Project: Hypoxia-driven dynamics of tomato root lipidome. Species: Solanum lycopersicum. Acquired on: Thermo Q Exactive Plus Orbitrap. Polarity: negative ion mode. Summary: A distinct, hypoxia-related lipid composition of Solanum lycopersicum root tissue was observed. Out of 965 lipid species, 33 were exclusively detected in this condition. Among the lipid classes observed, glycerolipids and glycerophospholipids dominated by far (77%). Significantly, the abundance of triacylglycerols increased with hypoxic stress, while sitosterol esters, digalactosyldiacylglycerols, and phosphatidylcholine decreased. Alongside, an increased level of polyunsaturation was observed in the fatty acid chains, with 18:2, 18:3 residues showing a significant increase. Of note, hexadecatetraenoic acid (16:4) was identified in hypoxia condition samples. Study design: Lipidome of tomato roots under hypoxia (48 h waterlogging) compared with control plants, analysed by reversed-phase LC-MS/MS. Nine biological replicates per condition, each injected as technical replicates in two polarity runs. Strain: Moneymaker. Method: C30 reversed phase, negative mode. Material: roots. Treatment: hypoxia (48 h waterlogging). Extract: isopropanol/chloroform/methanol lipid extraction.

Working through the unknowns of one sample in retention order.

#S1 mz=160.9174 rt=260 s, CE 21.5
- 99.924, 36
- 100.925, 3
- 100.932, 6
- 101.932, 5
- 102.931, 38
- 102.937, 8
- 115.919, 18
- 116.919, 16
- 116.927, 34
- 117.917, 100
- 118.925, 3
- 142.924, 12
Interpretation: Likely inorganic or metal-containing ion. Confidence 0.80. The spectrum may be mixed.

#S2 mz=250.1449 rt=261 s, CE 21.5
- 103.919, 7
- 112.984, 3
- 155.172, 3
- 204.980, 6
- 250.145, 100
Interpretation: Likely inorganic or metal-containing ion. This scan alone may not settle the call. Confidence 0.78. The spectrum may be mixed.

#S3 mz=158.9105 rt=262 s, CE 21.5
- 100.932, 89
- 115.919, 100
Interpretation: Likely inorganic or metal-containing ion. Confidence 0.80. The spectrum may be mixed.

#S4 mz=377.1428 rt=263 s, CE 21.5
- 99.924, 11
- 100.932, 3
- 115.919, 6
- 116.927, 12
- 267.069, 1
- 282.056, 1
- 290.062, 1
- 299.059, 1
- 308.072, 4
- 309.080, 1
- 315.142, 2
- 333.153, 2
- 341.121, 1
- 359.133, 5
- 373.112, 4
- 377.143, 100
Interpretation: Likely iron adduct ion: FeC16H32NO3Cl-. Confidence 0.59.

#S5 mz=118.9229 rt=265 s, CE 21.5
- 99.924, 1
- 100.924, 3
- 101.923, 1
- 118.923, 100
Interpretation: Likely inorganic or metal-containing ion. Confidence 0.80.

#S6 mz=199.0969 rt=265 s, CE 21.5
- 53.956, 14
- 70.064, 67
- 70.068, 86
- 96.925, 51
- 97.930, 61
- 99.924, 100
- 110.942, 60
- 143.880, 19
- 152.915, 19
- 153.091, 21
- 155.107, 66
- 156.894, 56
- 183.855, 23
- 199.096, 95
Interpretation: Neutral losses: CO2 to 155.107. No formula scored well. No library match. The spectrum may be mixed.

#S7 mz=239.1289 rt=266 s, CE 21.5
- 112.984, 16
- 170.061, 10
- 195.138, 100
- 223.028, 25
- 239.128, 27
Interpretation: Likely formula C13H20O4 ([M-H]-, ion C13H19O4-). This scan alone may not settle the call. Confidence 0.74.
Assigned peaks: 195.138: C12H19O2- (loss of CO2); 239.128: C13H19O4- precursor

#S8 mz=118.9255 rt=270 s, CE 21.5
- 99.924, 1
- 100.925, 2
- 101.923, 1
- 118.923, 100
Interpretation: Likely inorganic or metal-containing ion. Confidence 0.80.

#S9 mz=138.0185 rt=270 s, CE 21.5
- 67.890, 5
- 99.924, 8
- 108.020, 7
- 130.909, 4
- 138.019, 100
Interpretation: Likely inorganic or metal-containing ion. Confidence 0.65.

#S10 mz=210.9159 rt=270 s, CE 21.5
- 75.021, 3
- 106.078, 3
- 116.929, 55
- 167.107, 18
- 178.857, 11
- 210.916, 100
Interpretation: Likely inorganic or metal-containing ion. This scan alone may not settle the call. Confidence 0.78.

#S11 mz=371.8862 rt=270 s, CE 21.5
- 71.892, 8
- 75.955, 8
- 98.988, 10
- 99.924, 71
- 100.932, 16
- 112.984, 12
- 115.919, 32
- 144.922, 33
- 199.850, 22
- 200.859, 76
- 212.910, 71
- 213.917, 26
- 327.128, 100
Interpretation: Likely inorganic or metal-containing ion. Confidence 0.80. The spectrum may be mixed.

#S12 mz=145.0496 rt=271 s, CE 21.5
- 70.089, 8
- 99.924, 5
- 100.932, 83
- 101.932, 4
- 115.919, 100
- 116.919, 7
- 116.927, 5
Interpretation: Likely inorganic or metal-containing ion. Confidence 0.80. The spectrum may be mixed.

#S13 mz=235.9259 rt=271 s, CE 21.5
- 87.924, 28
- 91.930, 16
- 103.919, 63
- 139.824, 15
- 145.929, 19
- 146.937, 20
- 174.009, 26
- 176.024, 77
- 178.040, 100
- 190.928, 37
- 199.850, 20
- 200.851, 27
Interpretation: Likely inorganic or metal-containing ion. Confidence 0.80.

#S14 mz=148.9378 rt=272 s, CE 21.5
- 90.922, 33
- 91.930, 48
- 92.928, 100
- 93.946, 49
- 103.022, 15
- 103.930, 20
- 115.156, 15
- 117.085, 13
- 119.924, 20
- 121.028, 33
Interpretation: Likely inorganic or metal-containing ion. Confidence 0.80. The spectrum may be mixed.

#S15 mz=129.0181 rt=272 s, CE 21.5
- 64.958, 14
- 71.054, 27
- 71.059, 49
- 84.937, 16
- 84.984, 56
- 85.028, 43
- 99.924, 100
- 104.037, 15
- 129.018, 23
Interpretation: Likely inorganic or metal-containing ion. This scan alone may not settle the call. Confidence 0.78. The spectrum may be mixed.

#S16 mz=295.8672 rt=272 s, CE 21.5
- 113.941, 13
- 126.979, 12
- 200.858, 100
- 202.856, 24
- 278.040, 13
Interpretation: Likely inorganic or metal-containing ion. Confidence 0.65.

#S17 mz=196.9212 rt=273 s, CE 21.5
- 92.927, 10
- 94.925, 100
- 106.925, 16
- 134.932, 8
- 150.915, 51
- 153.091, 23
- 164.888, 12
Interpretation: Likely inorganic or metal-containing ion. Confidence 0.80.

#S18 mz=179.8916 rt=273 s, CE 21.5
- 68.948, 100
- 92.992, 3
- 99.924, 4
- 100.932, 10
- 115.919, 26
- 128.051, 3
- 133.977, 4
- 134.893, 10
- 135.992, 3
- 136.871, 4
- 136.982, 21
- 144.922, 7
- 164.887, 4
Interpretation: Likely inorganic or metal-containing ion. Confidence 0.65.

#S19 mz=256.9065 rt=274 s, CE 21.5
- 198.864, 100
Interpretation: Likely inorganic or metal-containing ion. This scan alone may not settle the call. Confidence 0.78.
